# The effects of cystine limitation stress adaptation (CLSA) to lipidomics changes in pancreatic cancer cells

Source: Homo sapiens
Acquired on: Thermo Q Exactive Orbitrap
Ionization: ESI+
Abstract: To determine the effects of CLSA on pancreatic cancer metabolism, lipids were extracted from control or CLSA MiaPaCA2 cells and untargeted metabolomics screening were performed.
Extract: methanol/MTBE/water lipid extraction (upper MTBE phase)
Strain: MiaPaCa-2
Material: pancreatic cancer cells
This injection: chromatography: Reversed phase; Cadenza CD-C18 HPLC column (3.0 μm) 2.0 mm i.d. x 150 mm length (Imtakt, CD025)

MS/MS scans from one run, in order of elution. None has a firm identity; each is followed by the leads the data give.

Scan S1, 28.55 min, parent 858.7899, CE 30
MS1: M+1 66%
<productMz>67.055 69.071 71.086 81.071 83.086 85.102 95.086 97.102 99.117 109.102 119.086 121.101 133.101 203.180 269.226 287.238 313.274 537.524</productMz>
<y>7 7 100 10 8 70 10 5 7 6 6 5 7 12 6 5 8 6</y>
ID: Tentative composition C55H104NO5+.
Fragment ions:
  537.524 C35H69O3+
  313.274 C19H37O3+
  287.238 C20H31O+
  269.226 C20H29+
  203.180 C15H23+
  133.101 C10H13+
  121.101 C9H13+
  119.086 C9H11+
  109.102 C8H13+
  99.117 C7H15+
  97.102 C7H13+
  95.086 C7H11+
  85.102 C6H13+
  83.086 C6H11+
  81.071 C6H9+
  71.086 C5H11+
  69.071 C5H9+
  67.055 C5H7+

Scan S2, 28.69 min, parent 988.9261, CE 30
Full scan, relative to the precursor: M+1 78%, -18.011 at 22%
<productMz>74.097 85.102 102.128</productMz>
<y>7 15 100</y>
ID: Tentative composition C63H122NO6+. Likely class: Glycerolipids.
Fragment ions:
  85.102 C6H13+

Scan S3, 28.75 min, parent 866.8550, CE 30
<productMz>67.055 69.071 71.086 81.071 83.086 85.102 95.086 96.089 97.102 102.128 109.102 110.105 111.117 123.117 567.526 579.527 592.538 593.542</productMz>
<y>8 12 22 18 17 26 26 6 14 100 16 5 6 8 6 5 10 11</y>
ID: By mass alone: 123.117 C9H15+, 111.117 C8H15+, 109.102 C8H13+, 102.128 C6H16N+, 97.102 C7H13+, 95.086 C7H11+, 85.102 C6H13+, 83.086 C6H11+, 81.071 C6H9+, 71.086 C5H11+, 69.071 C5H9+, 67.055 C5H7+. The spectrum may be mixed.

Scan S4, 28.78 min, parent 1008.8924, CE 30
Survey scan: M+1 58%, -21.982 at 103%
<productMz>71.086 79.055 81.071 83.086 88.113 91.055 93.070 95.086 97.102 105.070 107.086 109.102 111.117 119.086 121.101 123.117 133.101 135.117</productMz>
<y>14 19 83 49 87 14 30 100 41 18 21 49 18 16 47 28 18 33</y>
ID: Tentative composition C65H118NO6+.
Fragment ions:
  135.117 C10H15+
  133.101 C10H13+
  123.117 C9H15+
  121.101 C9H13+
  119.086 C9H11+
  111.117 C8H15+
  109.102 C8H13+
  107.086 C8H11+
  105.070 C8H9+
  97.102 C7H13+
  95.086 C7H11+
  93.070 C7H9+
  91.055 C7H7+
  83.086 C6H11+
  81.071 C6H9+
  79.055 C6H7+
  71.086 C5H11+

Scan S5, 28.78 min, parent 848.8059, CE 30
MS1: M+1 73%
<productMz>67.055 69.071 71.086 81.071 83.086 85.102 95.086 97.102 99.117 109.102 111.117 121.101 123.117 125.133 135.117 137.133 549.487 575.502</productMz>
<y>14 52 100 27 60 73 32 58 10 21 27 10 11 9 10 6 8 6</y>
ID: By mass alone: 137.133 C10H17+, 135.117 C10H15+, 125.133 C9H17+, 123.117 C9H15+, 121.101 C9H13+, 111.117 C8H15+, 109.102 C8H13+, 99.117 C7H15+, 97.102 C7H13+, 95.086 C7H11+, 85.102 C6H13+, 83.086 C6H11+, 81.071 C6H9+, 71.086 C5H11+, 69.071 C5H9+, 67.055 C5H7+.

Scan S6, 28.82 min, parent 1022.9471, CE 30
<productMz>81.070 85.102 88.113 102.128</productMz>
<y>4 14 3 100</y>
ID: By mass alone: 102.128 C6H16N+, 85.102 C6H13+.

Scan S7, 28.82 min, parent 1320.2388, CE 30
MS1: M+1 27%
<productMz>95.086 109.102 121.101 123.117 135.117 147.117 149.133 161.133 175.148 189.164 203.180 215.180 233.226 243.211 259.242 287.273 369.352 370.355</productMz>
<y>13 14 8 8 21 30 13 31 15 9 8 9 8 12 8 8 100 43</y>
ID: By mass alone: 161.133 C12H17+, 149.133 C11H17+, 147.117 C11H15+, 135.117 C10H15+, 123.117 C9H15+, 121.101 C9H13+, 109.102 C8H13+, 95.086 C7H11+.

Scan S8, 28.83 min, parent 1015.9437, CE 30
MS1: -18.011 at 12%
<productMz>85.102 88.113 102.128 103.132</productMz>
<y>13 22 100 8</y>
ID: Tentative composition C65H124NO6+. Likely class: Glycerolipids. The selected precursor is its M+1 isotope peak.

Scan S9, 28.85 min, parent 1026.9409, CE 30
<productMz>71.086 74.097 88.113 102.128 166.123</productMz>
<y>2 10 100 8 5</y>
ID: Tentative composition C66H124NO6+.
Fragment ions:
  166.123 C10H16NO+

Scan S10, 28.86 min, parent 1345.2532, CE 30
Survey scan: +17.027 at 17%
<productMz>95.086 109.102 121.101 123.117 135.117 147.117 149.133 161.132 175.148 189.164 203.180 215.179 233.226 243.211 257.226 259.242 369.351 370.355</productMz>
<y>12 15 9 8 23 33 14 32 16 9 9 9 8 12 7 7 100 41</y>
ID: By mass alone: 161.132 C12H17+, 149.133 C11H17+, 147.117 C11H15+, 135.117 C10H15+, 123.117 C9H15+, 121.101 C9H13+, 109.102 C8H13+, 95.086 C7H11+.

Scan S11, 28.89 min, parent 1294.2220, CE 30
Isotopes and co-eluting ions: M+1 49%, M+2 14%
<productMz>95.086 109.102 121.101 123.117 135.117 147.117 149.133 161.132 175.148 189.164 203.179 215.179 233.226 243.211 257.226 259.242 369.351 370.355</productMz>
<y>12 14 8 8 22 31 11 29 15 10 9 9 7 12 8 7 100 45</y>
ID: By mass alone: 161.132 C12H17+, 149.133 C11H17+, 147.117 C11H15+, 135.117 C10H15+, 123.117 C9H15+, 121.101 C9H13+, 109.102 C8H13+, 95.086 C7H11+.

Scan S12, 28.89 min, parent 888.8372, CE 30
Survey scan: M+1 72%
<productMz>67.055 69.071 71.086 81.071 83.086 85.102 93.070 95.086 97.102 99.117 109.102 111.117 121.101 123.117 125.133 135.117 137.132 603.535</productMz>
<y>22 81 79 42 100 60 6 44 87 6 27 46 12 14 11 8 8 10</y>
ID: Tentative composition C57H110NO5+.
Fragment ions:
  603.535 C39H71O4+
  137.132 C10H17+
  135.117 C10H15+
  125.133 C9H17+
  123.117 C9H15+
  121.101 C9H13+
  111.117 C8H15+
  109.102 C8H13+
  99.117 C7H15+
  97.102 C7H13+
  95.086 C7H11+
  93.070 C7H9+
  85.102 C6H13+
  83.086 C6H11+
  81.071 C6H9+
  71.086 C5H11+
  69.071 C5H9+
  67.055 C5H7+

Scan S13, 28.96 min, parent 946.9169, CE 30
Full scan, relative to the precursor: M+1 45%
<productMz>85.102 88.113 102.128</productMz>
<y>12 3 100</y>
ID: By mass alone: 102.128 C6H16N+, 85.102 C6H13+.

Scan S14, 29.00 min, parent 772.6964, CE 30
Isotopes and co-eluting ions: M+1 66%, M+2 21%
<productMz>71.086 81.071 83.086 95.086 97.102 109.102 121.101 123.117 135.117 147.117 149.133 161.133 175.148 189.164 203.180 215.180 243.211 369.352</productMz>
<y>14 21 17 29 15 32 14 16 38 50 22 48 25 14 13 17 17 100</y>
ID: Likely the lipid CE 26:5 (C53H86O2, [M+NH4]+).
Fragment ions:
  369.352 C27H45+
  243.211 C18H27+
  215.180 C16H23+
  203.180 C15H23+
  189.164 C14H21+
  175.148 C13H19+
  161.133 C12H17+
  149.133 C11H17+
  147.117 C11H15+
  135.117 C10H15+
  123.117 C9H15+
  121.101 C9H13+
  109.102 C8H13+
  97.102 C7H13+
  95.086 C7H11+
  83.086 C6H11+
  81.071 C6H9+
  71.086 C5H11+

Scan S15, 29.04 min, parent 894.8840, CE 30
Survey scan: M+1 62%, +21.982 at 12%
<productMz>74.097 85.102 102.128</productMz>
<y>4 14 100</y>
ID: By mass alone: 102.128 C6H16N+, 85.102 C6H13+.
